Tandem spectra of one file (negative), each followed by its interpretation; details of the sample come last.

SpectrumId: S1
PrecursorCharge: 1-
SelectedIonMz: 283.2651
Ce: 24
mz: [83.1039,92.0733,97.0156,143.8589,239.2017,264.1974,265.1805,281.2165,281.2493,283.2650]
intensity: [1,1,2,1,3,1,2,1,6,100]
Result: The ion is C18H35O2-. May be an in-source fragment. Elutes at 786 s.

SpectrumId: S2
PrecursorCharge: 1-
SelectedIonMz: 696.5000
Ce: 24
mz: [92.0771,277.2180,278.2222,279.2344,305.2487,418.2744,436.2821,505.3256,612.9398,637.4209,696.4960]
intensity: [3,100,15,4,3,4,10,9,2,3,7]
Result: Ion C39H71NO7P-, likely [M-H]- of C39H72NO7P; structure open. Class: Glycerophospholipids. Estimated probability 0.97. Elutes at 787 s.
Annotated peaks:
- 277.2180: C18H29O2-
- 696.4960: precursor

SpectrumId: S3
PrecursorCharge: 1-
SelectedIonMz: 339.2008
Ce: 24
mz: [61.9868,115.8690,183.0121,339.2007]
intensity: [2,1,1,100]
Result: Ion formula probably C19H31O3S-. This scan alone may not settle the call. Elutes at 788 s.

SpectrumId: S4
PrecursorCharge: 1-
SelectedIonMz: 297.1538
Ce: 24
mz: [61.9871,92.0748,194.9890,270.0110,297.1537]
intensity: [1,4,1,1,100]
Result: The ion is C16H25O3S-. This scan alone may not settle the call. Elutes at 790 s.

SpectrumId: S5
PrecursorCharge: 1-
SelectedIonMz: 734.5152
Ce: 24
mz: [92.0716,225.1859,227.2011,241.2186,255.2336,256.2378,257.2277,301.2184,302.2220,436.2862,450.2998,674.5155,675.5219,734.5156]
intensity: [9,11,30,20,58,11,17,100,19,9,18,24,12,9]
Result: Ion formula probably C42H73NO7P-. Elutes at 793 s.
Annotated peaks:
- 92.0716: C3H10NO2-
- 225.1859: C14H25O2-
- 227.2011: C14H27O2-
- 241.2186: C15H29O2-
- 255.2336: C16H31O2-
- 257.2277: C19H29-
- 301.2184: C20H29O2-
- 450.2998: C22H45NO6P-
- 734.5156: precursor

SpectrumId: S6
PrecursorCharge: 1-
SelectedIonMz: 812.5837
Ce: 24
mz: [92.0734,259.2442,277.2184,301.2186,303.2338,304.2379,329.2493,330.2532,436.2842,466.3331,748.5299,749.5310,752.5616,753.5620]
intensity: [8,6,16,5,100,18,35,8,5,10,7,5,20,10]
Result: Ion C45H83NO9P-, likely [M+HCOO]- of C44H82NO7P; structure open. Class: Glycerophospholipids. Estimated probability 0.90. Elutes at 795 s.
Annotated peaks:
- 259.2442: C19H31-
- 277.2184: C18H29O2-
- 301.2186: C20H29O2-
- 303.2338: C20H31O2-
- 329.2493: C22H33O2-
- 436.2842: C21H43NO6P-
- 748.5299: C43H75NO7P- (C2H8O2 lost)
- 752.5616: C43H79NO7P- (C2H4O2 lost)

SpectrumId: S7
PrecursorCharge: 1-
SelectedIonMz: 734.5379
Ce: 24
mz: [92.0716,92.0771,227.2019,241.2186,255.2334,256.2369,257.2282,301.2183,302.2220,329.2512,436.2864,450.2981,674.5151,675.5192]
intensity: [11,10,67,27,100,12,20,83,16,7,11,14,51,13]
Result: Losses from the precursor: C2H4O2 to 674.5151. Elutes at 795 s.

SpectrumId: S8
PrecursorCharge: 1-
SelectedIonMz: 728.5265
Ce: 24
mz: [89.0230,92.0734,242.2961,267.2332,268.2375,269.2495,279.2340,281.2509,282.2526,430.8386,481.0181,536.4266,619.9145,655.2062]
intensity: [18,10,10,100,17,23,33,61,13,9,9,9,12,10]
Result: Ion C40H75NO8P-, likely [M-H]- of C40H76NO8P; structure open. This scan alone may not settle the call. Estimated probability 0.93. Elutes at 796 s.
Annotated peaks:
- 267.2332: C17H31O2-
- 269.2495: C17H33O2-
- 279.2340: C18H31O2-

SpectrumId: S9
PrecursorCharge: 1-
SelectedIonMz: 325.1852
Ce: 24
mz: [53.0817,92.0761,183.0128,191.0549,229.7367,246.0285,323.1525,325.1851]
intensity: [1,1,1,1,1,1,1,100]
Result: Ion C18H29O3S-, likely [M-H]- of C18H30O3S; structure open. Elutes at 797 s.

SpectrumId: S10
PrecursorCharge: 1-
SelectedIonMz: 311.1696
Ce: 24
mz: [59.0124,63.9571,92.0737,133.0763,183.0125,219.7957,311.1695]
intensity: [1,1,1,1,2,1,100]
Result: The ion is C17H27O3S-. This scan alone may not settle the call. Elutes at 798 s.

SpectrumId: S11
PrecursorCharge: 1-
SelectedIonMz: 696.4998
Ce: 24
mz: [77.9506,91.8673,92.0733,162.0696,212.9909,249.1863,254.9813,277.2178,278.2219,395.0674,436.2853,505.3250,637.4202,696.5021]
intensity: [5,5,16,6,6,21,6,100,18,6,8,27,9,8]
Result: Ion C39H71NO7P-, likely [M-H]- of C39H72NO7P; structure open. Estimated probability 0.91. Elutes at 798 s.
Annotated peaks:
- 249.1863: C16H25O2-
- 277.2178: C18H29O2-
- 436.2853: C21H43NO6P-
- 696.5021: precursor

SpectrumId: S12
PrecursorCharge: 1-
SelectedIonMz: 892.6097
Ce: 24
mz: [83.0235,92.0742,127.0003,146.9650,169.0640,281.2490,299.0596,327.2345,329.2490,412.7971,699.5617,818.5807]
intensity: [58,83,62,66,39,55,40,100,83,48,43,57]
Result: Probably PC 40:6, C48H84NO8P, as [M+CH3COO]-. Elutes at 798 s.

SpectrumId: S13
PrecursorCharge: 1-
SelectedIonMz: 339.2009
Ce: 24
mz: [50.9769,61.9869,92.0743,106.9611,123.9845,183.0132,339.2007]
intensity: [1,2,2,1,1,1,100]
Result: Ion formula probably C19H31O3S-. This scan alone may not settle the call. Elutes at 799 s.

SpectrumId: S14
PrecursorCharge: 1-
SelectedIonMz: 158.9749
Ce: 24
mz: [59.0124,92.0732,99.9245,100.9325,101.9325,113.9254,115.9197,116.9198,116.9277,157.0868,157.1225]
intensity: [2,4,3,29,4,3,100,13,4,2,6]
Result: Likely inorganic or metal-containing ion. Estimated probability 0.80. Elutes at 799 s.

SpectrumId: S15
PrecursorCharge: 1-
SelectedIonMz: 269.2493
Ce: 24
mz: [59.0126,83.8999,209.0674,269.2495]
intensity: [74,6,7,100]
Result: Ion formula probably C17H33O2-. The spectrum may be mixed. Elutes at 800 s.

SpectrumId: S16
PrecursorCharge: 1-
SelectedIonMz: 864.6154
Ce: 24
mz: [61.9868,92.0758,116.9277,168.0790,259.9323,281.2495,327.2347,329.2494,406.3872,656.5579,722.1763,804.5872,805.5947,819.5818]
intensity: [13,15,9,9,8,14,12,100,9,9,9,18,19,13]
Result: Ion formula probably C49H87NO9P-. Estimated probability 0.72. Elutes at 801 s.
Annotated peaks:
- 168.0790: C5H15NO3P-
- 281.2495: C18H33O2-
- 329.2494: C22H33O2-
- 819.5818: C47H82NO8P-•

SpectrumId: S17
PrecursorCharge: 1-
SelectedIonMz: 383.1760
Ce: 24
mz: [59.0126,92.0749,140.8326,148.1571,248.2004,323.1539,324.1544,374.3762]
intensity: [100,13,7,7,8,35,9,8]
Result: Losses from the precursor: C2H4O2 to 323.1539. Elutes at 801 s.

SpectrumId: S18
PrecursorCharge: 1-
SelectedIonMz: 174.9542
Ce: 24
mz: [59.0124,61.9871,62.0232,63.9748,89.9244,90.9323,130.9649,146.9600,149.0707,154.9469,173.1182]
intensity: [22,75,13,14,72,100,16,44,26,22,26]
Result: Likely inorganic or metal-containing ion. Estimated probability 0.80. Elutes at 801 s.

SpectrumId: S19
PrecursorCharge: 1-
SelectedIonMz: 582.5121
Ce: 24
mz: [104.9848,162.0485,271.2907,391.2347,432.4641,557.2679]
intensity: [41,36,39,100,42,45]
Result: The ion is C35H68NO5-. This scan alone may not settle the call. Much of the strong signal is not assigned to this ion. Elutes at 803 s.

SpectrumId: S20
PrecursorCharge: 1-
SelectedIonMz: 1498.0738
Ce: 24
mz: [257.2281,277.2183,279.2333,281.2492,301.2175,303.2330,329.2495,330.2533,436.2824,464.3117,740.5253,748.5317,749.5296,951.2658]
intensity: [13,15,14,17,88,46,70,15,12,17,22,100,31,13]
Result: Ion formula probably C86H151N2O14P2-. Another ion of the same compound would help confirm this. Estimated probability 0.70. Elutes at 803 s.
Annotated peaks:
- 257.2281: C19H29-
- 277.2183: C18H29O2-
- 279.2333: C18H31O2-
- 281.2492: C18H33O2-
- 301.2175: C20H29O2-
- 303.2330: C20H31O2-

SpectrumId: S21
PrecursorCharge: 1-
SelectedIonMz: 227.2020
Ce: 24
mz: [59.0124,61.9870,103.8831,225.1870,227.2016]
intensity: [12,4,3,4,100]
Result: Ion formula probably C14H27O2-. Elutes at 807 s.

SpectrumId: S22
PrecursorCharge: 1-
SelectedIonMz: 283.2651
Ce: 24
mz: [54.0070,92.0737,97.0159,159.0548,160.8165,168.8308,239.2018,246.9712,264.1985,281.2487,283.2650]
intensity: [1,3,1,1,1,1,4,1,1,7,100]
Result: The ion is C18H35O2-. May be an in-source fragment. Elutes at 809 s.

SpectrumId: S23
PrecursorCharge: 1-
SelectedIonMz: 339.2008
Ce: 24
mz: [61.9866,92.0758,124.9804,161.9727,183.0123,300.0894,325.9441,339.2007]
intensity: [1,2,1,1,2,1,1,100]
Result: Ion formula probably C19H31O3S-. This scan alone may not settle the call. Elutes at 810 s.

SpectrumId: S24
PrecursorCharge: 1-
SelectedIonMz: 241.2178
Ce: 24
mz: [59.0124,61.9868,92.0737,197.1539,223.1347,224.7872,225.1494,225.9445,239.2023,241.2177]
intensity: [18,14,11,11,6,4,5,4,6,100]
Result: The ion is C15H29O2-. May be an in-source fragment. Elutes at 810 s.

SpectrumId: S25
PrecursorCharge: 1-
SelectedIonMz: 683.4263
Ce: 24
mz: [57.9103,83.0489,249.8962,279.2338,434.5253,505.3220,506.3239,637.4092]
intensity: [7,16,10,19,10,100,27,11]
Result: Ranked ion formulas (unconfirmed): C34H59N4O10- (score 0.20, explains 75%). Elutes at 811 s.

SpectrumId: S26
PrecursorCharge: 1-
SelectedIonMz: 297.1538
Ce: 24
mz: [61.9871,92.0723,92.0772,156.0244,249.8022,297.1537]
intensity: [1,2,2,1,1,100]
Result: The ion is C16H25O3S-. This scan alone may not settle the call. Elutes at 811 s.

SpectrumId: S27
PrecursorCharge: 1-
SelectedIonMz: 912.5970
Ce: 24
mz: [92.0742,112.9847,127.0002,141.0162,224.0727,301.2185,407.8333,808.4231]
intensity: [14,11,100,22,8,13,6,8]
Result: The ion is C47H88NNaO12P-. Another ion of the same compound would help confirm this. Elutes at 812 s.

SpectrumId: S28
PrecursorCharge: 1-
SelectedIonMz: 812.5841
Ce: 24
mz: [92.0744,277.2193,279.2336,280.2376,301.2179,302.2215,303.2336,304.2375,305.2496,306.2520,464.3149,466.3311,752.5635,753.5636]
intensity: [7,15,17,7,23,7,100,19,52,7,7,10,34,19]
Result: Ion C45H83NO9P-, likely [M+HCOO]- of C44H82NO7P; structure open. Estimated probability 0.90. Elutes at 817 s.
Annotated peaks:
- 279.2336: C18H31O2-
- 301.2179: C20H29O2-
- 303.2336: C20H31O2-
- 305.2496: C20H33O2-
- 464.3149: C23H47NO6P-
- 466.3311: C23H49NO6P-
- 752.5635: C43H79NO7P- (C2H4O2 lost)

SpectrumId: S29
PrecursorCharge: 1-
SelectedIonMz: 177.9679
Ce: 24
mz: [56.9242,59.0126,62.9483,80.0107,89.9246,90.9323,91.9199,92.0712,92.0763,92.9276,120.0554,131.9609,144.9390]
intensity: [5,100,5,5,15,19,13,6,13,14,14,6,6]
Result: Likely inorganic or metal-containing ion. Estimated probability 0.80. Elutes at 817 s.

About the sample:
Source: Homo sapiens
MS platform: Thermo Q Exactive Orbitrap
Sample metadata: genotype: IFITM3 overexpression; material: cultured cells; strain: THP1; group: THP1 Oe-IFITM3; chromatography: Reversed phase; ACQUITY UPLC HSS T3 (150 x 2.1mm,1.8um)
Study: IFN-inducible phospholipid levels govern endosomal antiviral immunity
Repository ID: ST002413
